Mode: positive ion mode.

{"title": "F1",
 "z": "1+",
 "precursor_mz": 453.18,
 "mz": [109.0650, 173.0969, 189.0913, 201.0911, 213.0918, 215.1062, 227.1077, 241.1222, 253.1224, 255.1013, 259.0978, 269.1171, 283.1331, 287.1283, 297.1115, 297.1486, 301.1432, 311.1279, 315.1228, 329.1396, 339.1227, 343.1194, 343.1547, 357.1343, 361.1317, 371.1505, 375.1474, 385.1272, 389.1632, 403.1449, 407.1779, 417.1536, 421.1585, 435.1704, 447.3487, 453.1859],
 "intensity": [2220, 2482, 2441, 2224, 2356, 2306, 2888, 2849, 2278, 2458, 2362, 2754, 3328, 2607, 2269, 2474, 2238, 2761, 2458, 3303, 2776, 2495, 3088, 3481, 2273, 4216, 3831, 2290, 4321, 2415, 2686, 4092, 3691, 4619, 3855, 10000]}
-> Reads as metal adduct ion. Retention 5.2 min.

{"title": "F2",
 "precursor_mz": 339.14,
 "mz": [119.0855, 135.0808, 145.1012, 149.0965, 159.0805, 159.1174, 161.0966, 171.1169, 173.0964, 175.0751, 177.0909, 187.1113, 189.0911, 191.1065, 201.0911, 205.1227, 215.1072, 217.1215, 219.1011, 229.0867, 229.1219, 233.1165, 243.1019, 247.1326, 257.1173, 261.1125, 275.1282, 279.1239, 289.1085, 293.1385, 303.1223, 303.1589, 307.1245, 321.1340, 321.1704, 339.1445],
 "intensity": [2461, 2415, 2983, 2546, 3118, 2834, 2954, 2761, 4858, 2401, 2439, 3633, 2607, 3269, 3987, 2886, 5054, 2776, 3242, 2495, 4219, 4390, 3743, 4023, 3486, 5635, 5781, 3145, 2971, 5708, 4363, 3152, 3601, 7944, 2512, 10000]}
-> Probably not a sample metabolite as such: calcium adduct ion, CaC17H28O2Cl+. Retention 5.2 min.

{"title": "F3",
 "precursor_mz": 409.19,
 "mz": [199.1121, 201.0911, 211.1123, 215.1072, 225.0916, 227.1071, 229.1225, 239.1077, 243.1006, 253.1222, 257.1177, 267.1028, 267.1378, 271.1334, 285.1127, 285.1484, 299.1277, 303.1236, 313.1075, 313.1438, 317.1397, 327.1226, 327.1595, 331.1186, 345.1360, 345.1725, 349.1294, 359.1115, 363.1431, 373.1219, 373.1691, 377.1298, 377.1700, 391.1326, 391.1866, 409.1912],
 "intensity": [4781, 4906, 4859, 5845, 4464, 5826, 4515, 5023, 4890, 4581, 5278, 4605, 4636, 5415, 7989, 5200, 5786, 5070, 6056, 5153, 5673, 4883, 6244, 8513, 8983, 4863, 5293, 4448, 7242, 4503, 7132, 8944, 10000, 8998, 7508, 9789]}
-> Probably not a sample metabolite as such: calcium adduct ion, CaC17H36NO5Cl+. A better scan would help confirm this. Retention 5.3 min.

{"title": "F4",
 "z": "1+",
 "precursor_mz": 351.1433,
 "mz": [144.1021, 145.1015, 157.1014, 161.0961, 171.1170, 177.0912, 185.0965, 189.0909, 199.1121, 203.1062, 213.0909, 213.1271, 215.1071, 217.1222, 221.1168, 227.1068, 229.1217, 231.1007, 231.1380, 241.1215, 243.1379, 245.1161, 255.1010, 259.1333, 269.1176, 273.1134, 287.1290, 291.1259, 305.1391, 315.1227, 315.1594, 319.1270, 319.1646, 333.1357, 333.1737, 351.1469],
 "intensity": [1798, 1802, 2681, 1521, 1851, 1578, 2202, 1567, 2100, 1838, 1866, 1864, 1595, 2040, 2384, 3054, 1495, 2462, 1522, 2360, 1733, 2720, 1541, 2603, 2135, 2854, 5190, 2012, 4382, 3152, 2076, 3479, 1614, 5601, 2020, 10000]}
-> By mass alone: 171.1170 C13H15+, 144.1021 C7H14NO2+. Retention 4.9 min.

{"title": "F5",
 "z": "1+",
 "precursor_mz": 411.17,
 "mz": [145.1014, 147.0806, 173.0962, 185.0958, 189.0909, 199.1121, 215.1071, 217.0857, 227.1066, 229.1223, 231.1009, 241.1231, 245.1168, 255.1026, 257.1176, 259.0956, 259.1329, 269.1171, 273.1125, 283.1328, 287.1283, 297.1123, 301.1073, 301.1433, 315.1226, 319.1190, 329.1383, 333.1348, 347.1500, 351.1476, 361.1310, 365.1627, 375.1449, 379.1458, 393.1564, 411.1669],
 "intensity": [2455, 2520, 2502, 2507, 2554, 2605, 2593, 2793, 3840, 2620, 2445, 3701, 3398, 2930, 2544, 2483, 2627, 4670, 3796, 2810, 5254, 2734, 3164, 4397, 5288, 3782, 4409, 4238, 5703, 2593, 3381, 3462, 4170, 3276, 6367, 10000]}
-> Probably not a sample metabolite as such: calcium adduct ion, CaC16H34NO6Cl+. Retention 5.1 min.

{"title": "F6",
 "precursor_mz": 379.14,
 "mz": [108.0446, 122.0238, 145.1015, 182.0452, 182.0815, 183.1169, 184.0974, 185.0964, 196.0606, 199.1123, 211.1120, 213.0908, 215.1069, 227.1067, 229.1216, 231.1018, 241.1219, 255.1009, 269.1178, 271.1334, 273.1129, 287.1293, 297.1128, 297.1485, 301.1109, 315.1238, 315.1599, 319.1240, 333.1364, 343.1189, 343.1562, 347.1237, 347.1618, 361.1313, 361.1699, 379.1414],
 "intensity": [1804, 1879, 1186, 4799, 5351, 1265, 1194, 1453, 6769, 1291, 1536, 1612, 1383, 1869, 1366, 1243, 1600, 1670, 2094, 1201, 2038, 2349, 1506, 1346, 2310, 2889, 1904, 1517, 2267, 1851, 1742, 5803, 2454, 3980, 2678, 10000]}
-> By mass alone: 108.0446 C6H6NO+. Retention 4.5 min.

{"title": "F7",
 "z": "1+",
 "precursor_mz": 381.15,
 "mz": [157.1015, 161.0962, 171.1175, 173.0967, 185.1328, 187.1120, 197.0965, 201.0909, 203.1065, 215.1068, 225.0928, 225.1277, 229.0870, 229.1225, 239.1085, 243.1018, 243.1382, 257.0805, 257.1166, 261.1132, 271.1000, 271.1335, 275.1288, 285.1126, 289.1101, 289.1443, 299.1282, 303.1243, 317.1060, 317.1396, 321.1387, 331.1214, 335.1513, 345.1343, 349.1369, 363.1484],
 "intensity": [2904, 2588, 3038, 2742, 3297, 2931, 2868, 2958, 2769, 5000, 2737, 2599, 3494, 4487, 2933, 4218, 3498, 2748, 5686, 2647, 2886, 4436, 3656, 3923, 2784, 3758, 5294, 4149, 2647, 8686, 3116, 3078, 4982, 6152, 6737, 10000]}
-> By mass alone: 171.1175 C13H15+. Retention 4.9 min.

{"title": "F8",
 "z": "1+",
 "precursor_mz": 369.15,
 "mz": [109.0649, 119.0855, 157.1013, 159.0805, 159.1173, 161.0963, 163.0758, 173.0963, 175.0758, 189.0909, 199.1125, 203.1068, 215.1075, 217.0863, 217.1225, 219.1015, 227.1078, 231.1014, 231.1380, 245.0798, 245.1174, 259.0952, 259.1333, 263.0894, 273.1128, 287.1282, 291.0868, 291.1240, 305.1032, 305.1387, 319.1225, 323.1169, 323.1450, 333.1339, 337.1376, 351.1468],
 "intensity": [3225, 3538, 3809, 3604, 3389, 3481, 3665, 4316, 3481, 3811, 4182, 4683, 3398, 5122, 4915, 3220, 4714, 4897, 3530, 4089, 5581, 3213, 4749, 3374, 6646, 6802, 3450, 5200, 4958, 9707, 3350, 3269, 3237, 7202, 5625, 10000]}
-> Probably not a sample metabolite as such: calcium adduct ion, CaC13H31NO6S+. Retention 4.6 min.

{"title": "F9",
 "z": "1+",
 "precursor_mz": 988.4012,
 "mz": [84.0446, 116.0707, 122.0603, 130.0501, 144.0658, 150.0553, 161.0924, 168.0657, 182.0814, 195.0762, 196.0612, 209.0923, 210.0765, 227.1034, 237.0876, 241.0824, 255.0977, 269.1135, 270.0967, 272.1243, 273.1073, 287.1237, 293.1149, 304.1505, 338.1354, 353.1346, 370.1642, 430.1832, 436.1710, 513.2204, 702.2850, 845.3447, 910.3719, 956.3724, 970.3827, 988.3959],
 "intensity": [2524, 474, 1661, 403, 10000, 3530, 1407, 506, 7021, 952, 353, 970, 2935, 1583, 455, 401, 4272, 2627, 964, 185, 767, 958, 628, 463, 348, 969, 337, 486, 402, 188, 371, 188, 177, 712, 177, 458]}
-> By mass alone: 168.0657 C8H10NO3+, 161.0924 C6H13N2O3+, 144.0658 C6H10NO3+, 122.0603 C7H8NO+, 84.0446 C4H6NO+. Retention 4.7 min.

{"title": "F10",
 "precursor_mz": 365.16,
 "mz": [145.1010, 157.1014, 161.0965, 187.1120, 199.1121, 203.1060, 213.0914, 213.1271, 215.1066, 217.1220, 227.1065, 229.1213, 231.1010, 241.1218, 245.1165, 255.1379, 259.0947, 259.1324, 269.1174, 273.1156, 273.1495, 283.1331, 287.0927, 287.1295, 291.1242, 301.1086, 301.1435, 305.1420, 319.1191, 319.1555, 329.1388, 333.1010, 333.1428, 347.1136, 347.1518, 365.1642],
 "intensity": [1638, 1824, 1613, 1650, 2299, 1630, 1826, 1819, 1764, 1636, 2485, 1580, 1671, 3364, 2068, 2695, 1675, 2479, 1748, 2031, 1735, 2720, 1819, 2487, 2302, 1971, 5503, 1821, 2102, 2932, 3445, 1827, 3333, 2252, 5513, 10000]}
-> Unassigned. Retention 4.9 min.

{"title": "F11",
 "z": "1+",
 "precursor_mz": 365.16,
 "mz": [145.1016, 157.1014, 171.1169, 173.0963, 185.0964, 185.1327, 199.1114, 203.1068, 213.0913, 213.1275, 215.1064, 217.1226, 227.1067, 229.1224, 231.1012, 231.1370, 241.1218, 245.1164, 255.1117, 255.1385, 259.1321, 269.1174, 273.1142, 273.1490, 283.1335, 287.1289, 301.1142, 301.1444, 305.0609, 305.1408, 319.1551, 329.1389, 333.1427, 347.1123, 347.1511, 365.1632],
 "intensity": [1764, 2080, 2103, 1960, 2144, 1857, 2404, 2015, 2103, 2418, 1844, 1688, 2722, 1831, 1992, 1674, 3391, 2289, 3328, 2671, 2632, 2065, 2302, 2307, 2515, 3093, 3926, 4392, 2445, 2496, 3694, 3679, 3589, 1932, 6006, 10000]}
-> By mass alone: 171.1169 C13H15+. Retention 5.2 min.

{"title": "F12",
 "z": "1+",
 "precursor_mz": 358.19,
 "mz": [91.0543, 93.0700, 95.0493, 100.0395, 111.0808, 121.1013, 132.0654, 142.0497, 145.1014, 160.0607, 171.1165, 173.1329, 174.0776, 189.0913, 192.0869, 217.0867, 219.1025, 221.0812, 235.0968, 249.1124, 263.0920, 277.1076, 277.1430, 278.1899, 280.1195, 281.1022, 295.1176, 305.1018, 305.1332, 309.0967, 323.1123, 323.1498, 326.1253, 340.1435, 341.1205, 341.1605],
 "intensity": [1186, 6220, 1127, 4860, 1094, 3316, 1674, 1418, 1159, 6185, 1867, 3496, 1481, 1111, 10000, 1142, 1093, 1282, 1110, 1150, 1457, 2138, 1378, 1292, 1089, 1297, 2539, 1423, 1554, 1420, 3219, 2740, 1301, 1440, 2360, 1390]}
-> By mass alone: 173.1329 C13H17+, 171.1165 C13H15+, 142.0497 C6H8NO3+, 132.0654 C5H10NO3+, 121.1013 C9H13+, 111.0808 C7H11O+, 100.0395 C4H6NO2+, 95.0493 C6H7O+, 93.0700 C7H9+, 91.0543 C7H7+. Retention 4.8 min.

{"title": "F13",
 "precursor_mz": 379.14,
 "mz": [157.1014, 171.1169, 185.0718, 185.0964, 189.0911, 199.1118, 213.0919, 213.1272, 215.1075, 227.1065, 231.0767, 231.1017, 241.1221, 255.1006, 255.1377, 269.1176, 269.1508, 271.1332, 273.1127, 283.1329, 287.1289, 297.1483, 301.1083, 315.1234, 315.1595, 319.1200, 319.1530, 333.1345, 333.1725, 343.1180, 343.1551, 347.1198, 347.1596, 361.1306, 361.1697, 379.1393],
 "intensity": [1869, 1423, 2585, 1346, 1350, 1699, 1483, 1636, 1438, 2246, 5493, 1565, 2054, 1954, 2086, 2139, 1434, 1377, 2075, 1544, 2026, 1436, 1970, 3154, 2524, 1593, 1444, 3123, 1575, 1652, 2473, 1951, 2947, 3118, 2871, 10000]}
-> By mass alone: 171.1169 C13H15+. Retention 5.0 min.

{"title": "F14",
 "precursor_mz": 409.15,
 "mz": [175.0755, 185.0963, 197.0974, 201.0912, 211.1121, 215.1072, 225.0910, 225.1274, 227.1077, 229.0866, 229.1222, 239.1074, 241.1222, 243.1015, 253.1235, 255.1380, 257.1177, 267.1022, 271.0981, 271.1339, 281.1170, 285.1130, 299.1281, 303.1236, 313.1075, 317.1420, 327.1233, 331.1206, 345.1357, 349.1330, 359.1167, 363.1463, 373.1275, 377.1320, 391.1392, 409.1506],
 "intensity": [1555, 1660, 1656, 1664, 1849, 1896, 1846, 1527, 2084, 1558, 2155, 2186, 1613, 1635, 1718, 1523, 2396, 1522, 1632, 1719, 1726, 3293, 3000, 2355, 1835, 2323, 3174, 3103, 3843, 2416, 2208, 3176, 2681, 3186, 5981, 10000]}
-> No annotation. Retention 4.6 min.

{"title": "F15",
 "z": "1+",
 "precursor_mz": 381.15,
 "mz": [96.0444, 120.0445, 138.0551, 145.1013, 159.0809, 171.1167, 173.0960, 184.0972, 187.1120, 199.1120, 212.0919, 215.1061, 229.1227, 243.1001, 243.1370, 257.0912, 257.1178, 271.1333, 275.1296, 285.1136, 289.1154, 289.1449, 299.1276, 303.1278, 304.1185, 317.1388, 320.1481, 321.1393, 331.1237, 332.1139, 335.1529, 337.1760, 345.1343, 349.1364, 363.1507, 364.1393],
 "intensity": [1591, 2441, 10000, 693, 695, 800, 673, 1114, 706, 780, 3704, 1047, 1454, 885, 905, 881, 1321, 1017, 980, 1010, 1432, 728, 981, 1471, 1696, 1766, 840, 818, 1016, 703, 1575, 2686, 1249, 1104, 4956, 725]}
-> Probably not a sample metabolite as such: calcium adduct ion, CaC14H31NO6S+. Retention 5.1 min.

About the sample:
Source given for the study: environmental samples
Instrument: Q Exactive
Study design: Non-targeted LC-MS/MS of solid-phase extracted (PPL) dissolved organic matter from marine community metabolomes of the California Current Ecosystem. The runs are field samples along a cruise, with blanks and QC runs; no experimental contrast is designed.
Material: seawater dissolved organic matter
Latitude and longitude as deposited: 34.85 N, 121.43 W
Method: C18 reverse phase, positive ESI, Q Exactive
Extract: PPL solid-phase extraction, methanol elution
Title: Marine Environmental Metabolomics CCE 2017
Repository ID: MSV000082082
